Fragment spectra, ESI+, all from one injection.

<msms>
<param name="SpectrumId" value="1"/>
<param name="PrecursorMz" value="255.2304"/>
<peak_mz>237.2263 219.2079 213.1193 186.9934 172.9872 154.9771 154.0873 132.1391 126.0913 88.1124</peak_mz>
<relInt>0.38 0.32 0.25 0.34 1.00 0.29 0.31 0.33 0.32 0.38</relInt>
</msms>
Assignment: Unknown. RT 753 s.

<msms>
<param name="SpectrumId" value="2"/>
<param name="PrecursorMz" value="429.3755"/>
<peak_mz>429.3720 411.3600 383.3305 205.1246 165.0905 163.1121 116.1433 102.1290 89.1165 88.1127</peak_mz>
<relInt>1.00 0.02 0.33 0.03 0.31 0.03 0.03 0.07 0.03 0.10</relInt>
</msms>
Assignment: Fragments with one fitting formula: 163.1121 C11H15O+, 116.1433 C7H18N+, 88.1127 C5H14N+. RT 757 s.

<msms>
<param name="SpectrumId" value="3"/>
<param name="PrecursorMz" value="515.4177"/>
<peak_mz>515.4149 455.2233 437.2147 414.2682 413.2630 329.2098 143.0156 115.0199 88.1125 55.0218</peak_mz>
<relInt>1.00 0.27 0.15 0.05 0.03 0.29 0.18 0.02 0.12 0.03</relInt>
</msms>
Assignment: Fragments with one fitting formula: 88.1125 C5H14N+. RT 813 s.

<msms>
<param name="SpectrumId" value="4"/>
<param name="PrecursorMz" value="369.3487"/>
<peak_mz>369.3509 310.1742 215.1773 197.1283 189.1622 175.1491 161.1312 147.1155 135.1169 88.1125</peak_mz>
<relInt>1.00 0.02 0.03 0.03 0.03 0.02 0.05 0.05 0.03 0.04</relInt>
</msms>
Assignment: Tentative composition C27H45+. This scan alone may not settle the call. RT 902 s.

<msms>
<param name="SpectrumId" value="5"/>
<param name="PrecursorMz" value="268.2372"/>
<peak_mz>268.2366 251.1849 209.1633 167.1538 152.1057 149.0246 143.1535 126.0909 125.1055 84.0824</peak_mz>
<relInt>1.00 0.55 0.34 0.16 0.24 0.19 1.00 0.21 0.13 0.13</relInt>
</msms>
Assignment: Precursor loses C3H9N to 209.1633. Fragments with one fitting formula: 167.1538 C10H19N2+, 143.1535 C8H19N2+. RT 980 s.

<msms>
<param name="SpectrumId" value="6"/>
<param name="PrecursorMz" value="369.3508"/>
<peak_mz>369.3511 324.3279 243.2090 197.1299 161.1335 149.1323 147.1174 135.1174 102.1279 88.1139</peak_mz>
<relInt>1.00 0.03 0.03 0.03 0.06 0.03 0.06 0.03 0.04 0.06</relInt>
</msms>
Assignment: Tentative composition C27H45+. The call may need more than this one scan. RT 992 s.

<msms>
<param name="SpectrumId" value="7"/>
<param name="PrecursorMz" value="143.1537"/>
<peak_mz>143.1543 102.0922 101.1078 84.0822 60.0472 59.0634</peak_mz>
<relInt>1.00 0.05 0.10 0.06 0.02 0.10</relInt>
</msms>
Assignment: Precursor loses C3H6 to 101.1078. C8H19N2+; most likely C8H18N2 as [M+H]+. No structure assigned. RT 1034 s.

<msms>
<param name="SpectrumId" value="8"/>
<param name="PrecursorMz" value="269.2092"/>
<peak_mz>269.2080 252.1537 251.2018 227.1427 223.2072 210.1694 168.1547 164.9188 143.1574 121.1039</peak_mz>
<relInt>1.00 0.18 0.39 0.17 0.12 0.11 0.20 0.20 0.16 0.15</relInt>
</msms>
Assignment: No annotation. RT 1077 s.

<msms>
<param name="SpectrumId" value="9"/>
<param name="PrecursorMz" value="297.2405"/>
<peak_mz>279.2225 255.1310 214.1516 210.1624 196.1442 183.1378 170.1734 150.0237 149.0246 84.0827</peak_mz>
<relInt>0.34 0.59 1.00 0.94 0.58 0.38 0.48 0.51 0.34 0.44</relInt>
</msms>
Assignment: No confident match or formula. RT 1078 s.

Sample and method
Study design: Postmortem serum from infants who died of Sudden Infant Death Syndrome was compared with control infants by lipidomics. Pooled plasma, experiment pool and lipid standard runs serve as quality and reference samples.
This injection: run type: pooled QC; method: positive mode
Dataset: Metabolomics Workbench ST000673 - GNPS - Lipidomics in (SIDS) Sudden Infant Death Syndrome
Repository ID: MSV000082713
